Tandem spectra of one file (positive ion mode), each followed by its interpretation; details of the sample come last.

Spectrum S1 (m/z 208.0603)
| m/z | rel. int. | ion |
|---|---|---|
| 79.055 | 9 | C6H7+ |
| 91.055 | 6 | C7H7+ |
| 92.026 | 5 |  |
| 93.034 | 5 | C6H5O+ |
| 94.043 | 5 |  |
| 95.050 | 29 | C6H7O+ |
| 106.029 | 7 | C6H4NO+ |
| 106.042 | 9 |  |
| 109.065 | 10 | C7H9O+ loss of C3HNO3 |
| 120.045 | 46 | C7H6NO+ loss of C3H4O3 |
| 121.054 | 6 |  |
| 121.066 | 17 |  |
| 122.037 | 13 | C7H6O2+• |
| 125.060 | 19 | C7H9O2+ loss of C3HNO2 |
| 134.024 | 11 | C7H4NO2+ loss of C3H6O2 |
| 137.061 | 8 |  |
| 149.049 | 52 |  |
| 149.062 | 26 |  |
| 150.019 | 19 | C7H4NO3+ loss of C3H6O |
| 150.055 | 6 |  |
| 165.042 | 52 | C8H7NO3+• |
| 166.050 | 100 | C8H8NO3+ loss of C2H2O |
| 167.054 | 19 |  |
| 177.055 | 11 |  |
| 178.052 | 7 |  |
| 180.065 | 15 | C9H10NO3+ loss of CO |
| 181.089 | 5 |  |
| 208.064 | 11 |  |
ID: Best ion formula, uncertain: C10H10NO4+. This scan alone may not settle the call. RT = 2.4 min

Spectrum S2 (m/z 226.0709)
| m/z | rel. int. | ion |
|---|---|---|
| 95.050 | 12 | C6H7O+ |
| 110.060 | 12 | C6H8NO+ |
| 122.060 | 9 | C7H8NO+ |
| 123.044 | 10 | C7H7O2+ |
| 138.055 | 8 | C7H8NO2+ loss of C3H4O3 |
| 151.026 | 5 |  |
| 166.050 | 100 | C8H8NO3+ loss of C2H4O2 |
| 167.053 | 11 |  |
ID: [M+H]+ of C10H11NO5; best candidate, uncertain: HDMBOA, COc1ccc2c(c1)OC(O)C(=O)N2OC. RT = 2.5 min.
Chance of each structure for C10H11NO5 [M+H]+: HDMBOA, COc1ccc2c(c1)OC(O)C(=O)N2OC (66%); 4-hydroxy-2,7-dimethoxy-1,4-benzoxazin-3-one, COc1ccc2c(c1)OC(OC)C(=O)N2O (4%); COC(=O)C(=O)Nc1cc(OC)ccc1O (in silico) (3%); not listed (27%)

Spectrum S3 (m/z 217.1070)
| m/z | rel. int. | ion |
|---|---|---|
| 83.050 | 17 | C5H7O+ |
| 83.086 | 2 |  |
| 85.065 | 4 |  |
| 86.060 | 4 |  |
| 87.045 | 10 | C4H7O2+ |
| 89.024 | 3 |  |
| 89.060 | 12 | C4H9O2+ |
| 98.976 | 2 |  |
| 101.060 | 17 | C5H9O2+ |
| 111.044 | 58 | C6H7O2+ |
| 112.048 | 5 |  |
| 113.060 | 2 |  |
| 127.076 | 5 | C7H11O2+ loss of C3H6O3 |
| 129.055 | 24 | C6H9O3+ loss of C4H8O2 |
| 130.058 | 2 |  |
| 147.065 | 2 |  |
| 155.070 | 100 | C8H11O3+ loss of C2H6O2 |
| 156.074 | 10 |  |
| 158.081 | 15 |  |
| 172.097 | 3 |  |
| 173.081 | 100 | C8H13O4+ loss of C2H4O |
| 174.084 | 10 |  |
| 178.050 | 5 |  |
| 199.096 | 10 | C10H15O4+ loss of H2O |
| 217.107 | 77 | C10H17O5+ (precursor) |
ID: Tentatively Lactone G (AA-DEG), O=C1CCCCC(=O)OCCOCCO1 or a related isomer (C10H16O5, [M+H]+). RT = 2.5 min.
Chance of each structure for C10H16O5 [M+H]+: Lactone G (AA-DEG), O=C1CCCCC(=O)OCCOCCO1 (31%); not listed (69%)

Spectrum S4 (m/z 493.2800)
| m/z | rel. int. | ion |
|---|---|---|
| 98.097 | 9 | C6H12N+ |
| 100.077 | 5 |  |
| 112.112 | 7 | C7H14N+ |
| 119.049 | 10 | C8H7O+ |
| 120.057 | 6 | C8H8O+• |
| 124.039 | 8 | C6H6NO2+ |
| 129.140 | 5 |  |
| 149.060 | 10 | C9H9O2+ |
| 155.118 | 20 | C8H15N2O+ |
| 177.055 | 11 | C10H9O3+ |
| 181.086 | 9 | C10H13O3+ |
| 191.070 | 4 | C11H11O3+ |
| 192.078 | 4 | C11H12O3+• |
| 208.064 | 9 | C13H8N2O+• |
| 209.081 | 33 | C11H13O4+ |
| 210.087 | 8 | C9H12N3O3+ |
| 214.195 | 5 |  |
| 223.060 | 30 | C9H9N3O4+• |
| 229.202 | 11 | C11H25N4O+ |
| 251.070 | 13 | C16H11O3+ |
| 265.086 | 34 | C17H13O3+ |
| 266.089 | 7 |  |
| 268.081 | 11 |  |
| 322.144 | 5 | C20H20NO3+ |
| 450.239 | 6 | C26H32N3O4+ loss of C2H5N |
| 464.254 | 8 | C27H34N3O4+ loss of CH3N |
| 476.252 | 4 |  |
| 493.281 | 100 | C28H37N4O4+ (precursor) |
ID: Tentatively O=C1C2c3cc(ccc3OC2c2ccc(O)cc2)C2CC(O)=NCCCN1CCCCNCCCN2 or a related isomer (C28H36N4O4, [M+H]+). RT = 2.5 min.
Chance of each structure for C28H36N4O4 [M+H]+: O=C1C2c3cc(ccc3OC2c2ccc(O)cc2)C2CC(O)=NCCCN1CCCCNCCCN2 (38%); O=C1CC2NCCCNCCCCN(CCCN1)C(=O)C=Cc1ccc(O)c(c1)Oc1ccc2cc1 (12%); O=C1CC2NCCCNCCCCN(CCCN1)C(=O)C1c3c(cccc32)OC1c1ccc(O)cc1 (6%); not listed (44%)

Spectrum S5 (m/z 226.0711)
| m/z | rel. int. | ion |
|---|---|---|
| 95.050 | 11 | C6H7O+ |
| 110.060 | 12 | C6H8NO+ |
| 122.060 | 9 | C7H8NO+ |
| 123.044 | 10 | C7H7O2+ |
| 138.055 | 8 | C7H8NO2+ loss of C3H4O3 |
| 151.026 | 4 |  |
| 166.050 | 100 | C8H8NO3+ loss of C2H4O2 |
| 167.053 | 10 |  |
ID: [M+H]+ of C10H11NO5; best candidate, uncertain: HDMBOA, COc1ccc2c(c1)OC(O)C(=O)N2OC. RT = 2.6 min.
Chance of each structure for C10H11NO5 [M+H]+: HDMBOA, COc1ccc2c(c1)OC(O)C(=O)N2OC (66%); 4-hydroxy-2,7-dimethoxy-1,4-benzoxazin-3-one, COc1ccc2c(c1)OC(OC)C(=O)N2O (4%); COC(=O)C(=O)Nc1cc(OC)ccc1O (in silico) (3%); not listed (27%)

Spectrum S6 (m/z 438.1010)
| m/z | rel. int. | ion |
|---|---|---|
| 86.097 | 10 | C5H12N+ |
| 95.011 | 3 |  |
| 96.019 | 15 |  |
| 97.028 | 3 |  |
| 109.028 | 8 |  |
| 116.071 | 6 | C5H10NO2+ |
| 139.037 | 6 | C5H8NaO3+ |
| 141.054 | 8 | C7H9O3+ |
| 151.037 | 10 | C6H8NaO3+ |
| 153.018 | 5 | C7H5O4+ |
| 167.034 | 3 |  |
| 169.047 | 100 | C6H10NaO4+ |
| 170.051 | 8 |  |
| 183.149 | 15 |  |
| 185.045 | 3 |  |
| 196.037 | 2 |  |
| 197.042 | 11 | C7H10NaO5+ |
| 200.032 | 3 |  |
| 211.144 | 16 |  |
| 213.037 | 13 | C7H10NaO6+ |
| 214.047 | 5 | C10H9NNaO3+ |
| 216.027 | 5 | C9H7NNaO4+ |
| 229.158 | 4 |  |
| 259.042 | 6 | C8H12NaO8+ |
| 324.228 | 6 |  |
| 407.082 | 36 | C16H18NNaO10+• |
| 408.086 | 9 |  |
| 409.097 | 5 |  |
ID: Ion C17H21NNaO11+, likely [M+Na]+ of C17H21NO11; structure open. Another ion of the same compound would help confirm this. RT = 2.6 min

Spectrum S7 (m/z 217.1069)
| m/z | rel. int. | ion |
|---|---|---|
| 83.050 | 15 | C5H7O+ |
| 83.086 | 3 |  |
| 85.065 | 3 |  |
| 86.061 | 6 |  |
| 87.045 | 17 | C4H7O2+ |
| 89.024 | 3 |  |
| 89.060 | 11 | C4H9O2+ |
| 98.976 | 2 |  |
| 101.060 | 16 | C5H9O2+ |
| 111.044 | 58 | C6H7O2+ |
| 112.048 | 5 |  |
| 113.060 | 3 |  |
| 116.986 | 3 |  |
| 127.039 | 2 |  |
| 127.076 | 4 | C7H11O2+ loss of C3H6O3 |
| 129.055 | 26 | C6H9O3+ loss of C4H8O2 |
| 150.055 | 2 |  |
| 155.070 | 100 | C8H11O3+ loss of C2H6O2 |
| 156.074 | 10 |  |
| 158.081 | 24 |  |
| 158.996 | 3 |  |
| 172.097 | 5 |  |
| 173.081 | 93 | C8H13O4+ loss of C2H4O |
| 174.084 | 10 |  |
| 177.007 | 3 |  |
| 178.050 | 9 |  |
| 199.096 | 10 | C10H15O4+ loss of H2O |
| 217.107 | 76 | C10H17O5+ (precursor) |
ID: Tentatively Lactone G (AA-DEG), O=C1CCCCC(=O)OCCOCCO1 or a related isomer (C10H16O5, [M+H]+). RT = 2.6 min.
Chance of each structure for C10H16O5 [M+H]+: Lactone G (AA-DEG), O=C1CCCCC(=O)OCCOCCO1 (31%); not listed (69%)

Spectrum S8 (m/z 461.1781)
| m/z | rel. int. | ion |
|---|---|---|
| 106.030 | 5 |  |
| 109.030 | 8 |  |
| 124.040 | 20 | C6H6NO2+ |
| 127.041 | 8 |  |
| 137.047 | 7 |  |
| 150.055 | 7 | C8H8NO2+ |
| 153.054 | 9 | C8H9O3+ |
| 163.026 | 9 |  |
| 166.050 | 77 | C8H8NO3+ |
| 167.056 | 7 |  |
| 178.050 | 24 | C9H8NO3+ |
| 179.060 | 6 | C12H7N2+ |
| 181.037 | 14 | C8H7NO4+• |
| 194.048 | 12 |  |
| 195.052 | 12 | C9H9NO4+• |
| 196.060 | 100 | C9H10NO4+ |
| 208.061 | 10 | C10H10NO4+ |
| 224.055 | 42 | C10H10NO5+ |
| 225.061 | 16 |  |
| 238.071 | 14 | C11H12NO5+ |
| 250.071 | 4 | C12H12NO5+ |
| 256.086 | 6 |  |
| 268.082 | 21 | C12H14NO6+ |
| 313.070 | 12 | C17H13O6+ |
| 343.081 | 14 | C18H15O7+ |
| 367.081 | 7 |  |
| 427.102 | 5 |  |
| 445.114 | 5 |  |
ID: Best ion formula, uncertain: C19H29N2O11+. This scan alone may not settle the call. RT = 2.6 min

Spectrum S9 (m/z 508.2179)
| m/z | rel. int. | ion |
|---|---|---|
| 85.029 | 11 | C4H5O2+ |
| 93.034 | 15 | C6H5O+ |
| 106.029 | 10 |  |
| 106.043 | 8 |  |
| 121.065 | 19 | C8H9O+ |
| 124.039 | 31 |  |
| 125.061 | 9 |  |
| 137.062 | 10 |  |
| 149.062 | 48 |  |
| 153.091 | 18 | C9H13O2+ |
| 175.078 | 6 |  |
| 177.055 | 40 | C10H9O3+ |
| 181.086 | 36 | C10H13O3+ |
| 182.092 | 6 |  |
| 189.091 | 16 | C12H13O2+ |
| 191.073 | 8 |  |
| 196.060 | 10 | C9H10NO4+ |
| 207.104 | 6 |  |
| 209.081 | 100 | C11H13O4+ |
| 210.088 | 15 | C11H14O4+• |
| 224.055 | 36 | C10H10NO5+ |
| 237.079 | 9 |  |
| 268.081 | 23 | C12H14NO6+ |
| 273.172 | 14 | C17H23NO2+• |
| 302.102 | 87 | C16H16NO5+ |
| 330.098 | 35 | C17H16NO6+ |
| 345.188 | 26 |  |
| 346.199 | 9 |  |
ID: Best ion formula, uncertain: C25H34NO10+. This scan alone may not settle the call. RT = 2.6 min

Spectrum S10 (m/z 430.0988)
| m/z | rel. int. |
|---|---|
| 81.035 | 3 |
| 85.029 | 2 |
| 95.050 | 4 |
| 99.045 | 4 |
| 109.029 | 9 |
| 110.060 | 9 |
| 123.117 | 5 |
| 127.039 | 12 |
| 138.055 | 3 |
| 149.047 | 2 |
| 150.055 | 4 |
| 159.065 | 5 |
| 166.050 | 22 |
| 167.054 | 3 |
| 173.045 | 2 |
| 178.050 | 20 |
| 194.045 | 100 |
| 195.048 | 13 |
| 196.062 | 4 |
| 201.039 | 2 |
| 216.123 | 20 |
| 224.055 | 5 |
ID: By mass alone: 123.117 C9H15+, 110.060 C6H8NO+, 109.029 C6H5O2+. Candidate ion formulas, none certain: C18H24NO7S2+, score 0.15. RT = 2.7 min

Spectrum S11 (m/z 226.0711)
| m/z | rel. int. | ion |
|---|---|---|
| 95.050 | 11 | C6H7O+ |
| 110.060 | 11 | C6H8NO+ |
| 122.060 | 9 | C7H8NO+ |
| 123.044 | 10 | C7H7O2+ |
| 138.055 | 9 | C7H8NO2+ loss of C3H4O3 |
| 151.026 | 4 |  |
| 166.050 | 100 | C8H8NO3+ loss of C2H4O2 |
| 167.053 | 11 |  |
ID: [M+H]+ of C10H11NO5; best candidate, uncertain: HDMBOA, COc1ccc2c(c1)OC(O)C(=O)N2OC. RT = 2.7 min.
Chance of each structure for C10H11NO5 [M+H]+: HDMBOA, COc1ccc2c(c1)OC(O)C(=O)N2OC (66%); 4-hydroxy-2,7-dimethoxy-1,4-benzoxazin-3-one, COc1ccc2c(c1)OC(OC)C(=O)N2O (4%); COC(=O)C(=O)Nc1cc(OC)ccc1O (in silico) (3%); not listed (27%)

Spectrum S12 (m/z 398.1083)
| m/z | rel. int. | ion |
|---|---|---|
| 81.035 | 3 |  |
| 85.030 | 3 |  |
| 95.050 | 6 | C6H7O+ |
| 97.029 | 5 | C5H5O2+ |
| 109.030 | 3 |  |
| 109.065 | 5 | C7H9O+ |
| 113.025 | 3 |  |
| 120.046 | 8 |  |
| 125.062 | 5 |  |
| 127.041 | 3 |  |
| 137.060 | 4 |  |
| 141.018 | 4 |  |
| 143.036 | 3 |  |
| 145.028 | 12 | C9H5O2+ |
| 149.049 | 12 |  |
| 149.062 | 4 |  |
| 165.042 | 10 |  |
| 166.050 | 4 | C8H8NO3+ |
| 169.016 | 4 |  |
| 177.034 | 3 |  |
| 177.055 | 100 | C10H9O3+ |
| 178.059 | 12 |  |
| 180.068 | 3 |  |
| 195.065 | 52 | C10H11O4+ |
| 196.072 | 8 |  |
| 208.064 | 22 |  |
| 209.066 | 3 |  |
| 237.115 | 3 |  |
ID: Best ion formula, uncertain: C17H20NO10+. Another ion of the same compound would help confirm this. RT = 2.7 min

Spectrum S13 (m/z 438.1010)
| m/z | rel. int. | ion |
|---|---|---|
| 95.011 | 2 |  |
| 96.019 | 11 |  |
| 97.027 | 2 |  |
| 109.026 | 8 | C4H6NaO2+ |
| 139.037 | 4 | C5H8NaO3+ |
| 141.052 | 9 | C5H10NaO3+ |
| 151.037 | 8 | C6H8NaO3+ |
| 153.016 | 6 | C5H6NaO4+ |
| 155.032 | 2 |  |
| 167.032 | 3 |  |
| 169.047 | 100 | C6H10NaO4+ |
| 170.051 | 7 |  |
| 185.042 | 4 | C6H10NaO5+ |
| 196.034 | 2 |  |
| 197.042 | 10 | C7H10NaO5+ |
| 200.032 | 4 |  |
| 213.037 | 14 | C7H10NaO6+ |
| 214.044 | 5 |  |
| 216.027 | 6 | C9H7NNaO4+ |
| 230.043 | 3 |  |
| 259.042 | 7 | C8H12NaO8+ |
| 407.082 | 42 | C16H18NNaO10+• |
| 408.086 | 12 |  |
| 409.090 | 2 |  |
ID: Ion C17H21NNaO11+, likely [M+Na]+ of C17H21NO11; structure open. Another ion of the same compound would help confirm this. RT = 2.7 min

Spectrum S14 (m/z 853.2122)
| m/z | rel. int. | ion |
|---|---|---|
| 95.011 | 2 |  |
| 96.019 | 9 |  |
| 97.027 | 3 |  |
| 109.026 | 8 | C4H6NaO2+ |
| 139.037 | 5 | C5H8NaO3+ |
| 141.052 | 10 | C5H10NaO3+ |
| 151.037 | 5 | C6H8NaO3+ |
| 153.016 | 6 | C5H6NaO4+ |
| 155.031 | 3 |  |
| 167.032 | 2 |  |
| 169.047 | 88 | C6H10NaO4+ |
| 170.051 | 7 |  |
| 185.042 | 7 | C6H10NaO5+ |
| 188.031 | 2 |  |
| 197.042 | 8 | C7H10NaO5+ |
| 200.032 | 4 | C9H7NNaO3+ |
| 213.037 | 27 |  |
| 214.043 | 6 |  |
| 216.026 | 5 | C9H7NNaO4+ |
| 230.043 | 4 |  |
| 246.036 | 2 |  |
| 259.042 | 21 |  |
| 407.082 | 100 |  |
| 408.086 | 24 |  |
| 409.091 | 4 |  |
| 437.092 | 5 |  |
| 438.101 | 12 |  |
| 439.102 | 3 |  |
ID: Ion C34H42N2NaO22+, likely [2M+Na]+ of C17H21NO11; structure open. Another ion of the same compound would help confirm this. RT = 2.7 min

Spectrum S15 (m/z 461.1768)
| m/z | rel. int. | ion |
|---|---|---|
| 81.034 | 2 |  |
| 85.029 | 3 |  |
| 97.029 | 2 |  |
| 109.029 | 4 | C6H5O2+ |
| 123.044 | 3 |  |
| 127.039 | 6 | C6H7O3+ |
| 137.047 | 5 |  |
| 138.055 | 3 |  |
| 150.055 | 3 |  |
| 152.047 | 3 |  |
| 153.055 | 9 | C8H9O3+ |
| 163.026 | 9 |  |
| 164.034 | 5 | C8H6NO3+ |
| 165.042 | 3 |  |
| 166.050 | 71 | C8H8NO3+ |
| 167.054 | 7 |  |
| 179.058 | 7 |  |
| 180.065 | 3 |  |
| 181.037 | 14 | C8H7NO4+• |
| 194.045 | 11 | C9H8NO4+ |
| 195.053 | 14 | C9H9NO4+• |
| 196.060 | 100 | C9H10NO4+ |
| 208.060 | 5 | C10H10NO4+ |
| 224.055 | 27 | C10H10NO5+ |
| 225.063 | 8 |  |
| 226.071 | 4 |  |
| 238.071 | 16 | C11H12NO5+ |
| 256.081 | 7 | C11H14NO6+ |
ID: Ion C19H29N2O11+, likely [M+NH4]+ of C19H25NO11; structure open. This scan alone may not settle the call. RT = 2.7 min

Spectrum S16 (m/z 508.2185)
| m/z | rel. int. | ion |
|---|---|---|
| 85.029 | 5 | C4H5O2+ |
| 93.034 | 8 | C6H5O+ |
| 103.054 | 4 |  |
| 106.042 | 7 |  |
| 121.065 | 15 | C8H9O+ |
| 125.060 | 5 | C7H9O2+ |
| 131.049 | 7 | C9H7O+ |
| 148.052 | 11 | C9H8O2+• |
| 149.060 | 36 | C9H9O2+ |
| 150.064 | 4 |  |
| 153.091 | 10 | C9H13O2+ |
| 162.031 | 7 |  |
| 163.075 | 7 | C10H11O2+ |
| 167.071 | 4 | C9H11O3+ |
| 177.055 | 37 | C10H9O3+ |
| 178.058 | 5 |  |
| 181.086 | 21 | C10H13O3+ |
| 189.091 | 7 | C12H13O2+ |
| 191.070 | 25 | C11H11O3+ |
| 192.075 | 4 |  |
| 209.081 | 61 | C11H13O4+ |
| 210.085 | 12 |  |
| 237.076 | 97 | C12H13O5+ |
| 238.079 | 16 |  |
| 261.087 | 4 |  |
| 302.102 | 100 | C16H16NO5+ |
| 330.097 | 37 | C17H16NO6+ |
| 348.108 | 8 | C17H18NO7+ |
ID: Best ion formula, uncertain: C25H34NO10+. RT = 2.7 min

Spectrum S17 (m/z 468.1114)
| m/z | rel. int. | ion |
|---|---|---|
| 95.011 | 4 |  |
| 107.012 | 2 |  |
| 108.020 | 2 |  |
| 111.006 | 4 |  |
| 125.021 | 5 | C4H6NaO3+ |
| 141.052 | 16 | C5H10NaO3+ |
| 153.016 | 4 |  |
| 155.032 | 8 | C5H8NaO4+ |
| 156.039 | 7 |  |
| 169.047 | 100 | C6H10NaO4+ |
| 170.051 | 9 |  |
| 185.042 | 20 | C6H10NaO5+ |
| 186.050 | 2 |  |
| 196.037 | 3 |  |
| 197.045 | 5 | C9H9O5+ |
| 213.037 | 12 | C7H10NaO6+ |
| 214.044 | 5 |  |
| 230.046 | 6 | C12H8NO4+ |
| 231.050 | 2 |  |
| 246.013 | 3 |  |
| 246.037 | 48 | C10H9NNaO5+ |
| 247.041 | 6 |  |
| 259.042 | 6 | C8H12NaO8+ |
| 260.056 | 3 |  |
| 437.093 | 43 | C17H20NNaO11+• |
| 438.097 | 11 |  |
| 439.109 | 2 |  |
ID: Ion C18H23NNaO12+, likely [M+Na]+ of C18H23NO12; structure open. Another ion of the same compound would help confirm this. RT = 2.7 min

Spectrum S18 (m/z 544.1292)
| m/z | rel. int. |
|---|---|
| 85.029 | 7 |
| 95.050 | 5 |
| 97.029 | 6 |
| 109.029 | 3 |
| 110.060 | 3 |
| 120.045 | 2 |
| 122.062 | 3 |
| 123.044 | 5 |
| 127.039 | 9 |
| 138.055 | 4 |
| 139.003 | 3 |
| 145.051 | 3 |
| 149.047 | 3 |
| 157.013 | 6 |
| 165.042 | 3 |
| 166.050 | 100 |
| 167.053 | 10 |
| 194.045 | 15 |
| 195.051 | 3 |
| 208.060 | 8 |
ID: By mass alone: 97.029 C5H5O2+, 85.029 C4H5O2+. RT = 2.7 min

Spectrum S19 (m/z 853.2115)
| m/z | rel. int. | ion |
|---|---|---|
| 95.011 | 2 |  |
| 107.011 | 2 |  |
| 111.006 | 3 |  |
| 125.021 | 3 |  |
| 141.052 | 10 | C5H10NaO3+ |
| 153.016 | 3 |  |
| 155.031 | 4 | C5H8NaO4+ |
| 156.039 | 5 |  |
| 169.047 | 72 | C6H10NaO4+ |
| 170.050 | 5 |  |
| 185.042 | 13 | C6H10NaO5+ |
| 197.042 | 5 |  |
| 213.037 | 19 |  |
| 214.044 | 4 |  |
| 216.027 | 6 | C9H7NNaO4+ |
| 230.042 | 2 |  |
| 259.042 | 17 |  |
| 407.082 | 100 |  |
| 408.086 | 25 |  |
| 409.089 | 3 |  |
| 438.100 | 7 |  |
ID: Ion C34H42N2NaO22+, likely [2M+Na]+ of C17H21NO11; structure open. Another ion of the same compound would help confirm this. RT = 2.8 min

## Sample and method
Sample origin: Zea mays
Mass spectrometer: Q-Exactive
Health: healthy
Method: Q-Exactive LC-MS/MS
Title: 3D-Maize I
